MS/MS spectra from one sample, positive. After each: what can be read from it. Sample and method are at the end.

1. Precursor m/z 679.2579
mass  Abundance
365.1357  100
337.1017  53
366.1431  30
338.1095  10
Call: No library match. Tentative formulas, best first: C31H44NaO15+ (73% of fragment height). It comes off at 0.9 min.

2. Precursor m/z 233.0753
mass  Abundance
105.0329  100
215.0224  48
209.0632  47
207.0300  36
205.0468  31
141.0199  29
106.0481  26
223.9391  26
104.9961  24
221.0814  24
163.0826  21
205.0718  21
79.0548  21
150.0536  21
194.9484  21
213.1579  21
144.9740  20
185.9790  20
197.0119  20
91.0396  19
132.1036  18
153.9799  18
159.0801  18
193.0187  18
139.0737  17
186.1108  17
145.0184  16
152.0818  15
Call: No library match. No confident formula. Fragments with one fitting formula: 91.0396 C3H7O3+, 79.0548 C6H7+. It comes off at 0.6 min.

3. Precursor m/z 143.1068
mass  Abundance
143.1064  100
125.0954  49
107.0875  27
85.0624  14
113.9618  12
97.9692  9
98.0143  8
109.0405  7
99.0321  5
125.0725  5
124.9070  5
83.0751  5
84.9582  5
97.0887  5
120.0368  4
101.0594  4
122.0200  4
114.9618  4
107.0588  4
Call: The ion is C8H15O2+. This scan alone may not settle the call. It comes off at 0.9 min.

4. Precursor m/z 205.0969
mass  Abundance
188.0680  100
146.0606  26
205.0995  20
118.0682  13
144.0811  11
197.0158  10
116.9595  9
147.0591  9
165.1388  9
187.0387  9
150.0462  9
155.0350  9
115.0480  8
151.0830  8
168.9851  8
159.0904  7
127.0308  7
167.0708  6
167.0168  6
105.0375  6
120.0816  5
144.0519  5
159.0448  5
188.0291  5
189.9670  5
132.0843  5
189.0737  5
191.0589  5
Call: Likely formula C11H12N2O2 ([M+H]+, ion C11H13N2O2+). It comes off at 0.9 min.

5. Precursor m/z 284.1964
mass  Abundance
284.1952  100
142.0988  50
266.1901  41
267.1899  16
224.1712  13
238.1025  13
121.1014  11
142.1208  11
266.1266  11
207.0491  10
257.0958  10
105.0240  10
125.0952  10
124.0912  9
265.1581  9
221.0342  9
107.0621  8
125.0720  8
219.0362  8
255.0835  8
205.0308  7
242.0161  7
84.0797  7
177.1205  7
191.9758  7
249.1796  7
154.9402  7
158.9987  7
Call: Tentative composition C14H26N3O3+. It comes off at 0.8 min.

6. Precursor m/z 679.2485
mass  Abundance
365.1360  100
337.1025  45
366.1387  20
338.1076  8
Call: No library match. Tentative formulas, best first: C35H39N2O12+ (71% of fragment height). It comes off at 0.8 min.

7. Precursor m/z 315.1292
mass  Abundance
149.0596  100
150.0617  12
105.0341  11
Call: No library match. Tentative formulas, best first: C11H23O10+ (71% of fragment height). It comes off at 0.8 min.

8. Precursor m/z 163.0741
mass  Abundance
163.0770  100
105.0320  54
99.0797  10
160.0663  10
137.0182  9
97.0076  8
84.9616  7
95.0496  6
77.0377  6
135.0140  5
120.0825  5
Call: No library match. No confident formula. Fragments with one fitting formula: 95.0496 C6H7O+, 77.0377 C6H5+. It comes off at 0.6 min.

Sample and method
Source: Homo sapiens
Acquired on: maXis
Material: feces
Study: Danone fermentation study
Keywords: fecal, fermentation, fermented foods
Repository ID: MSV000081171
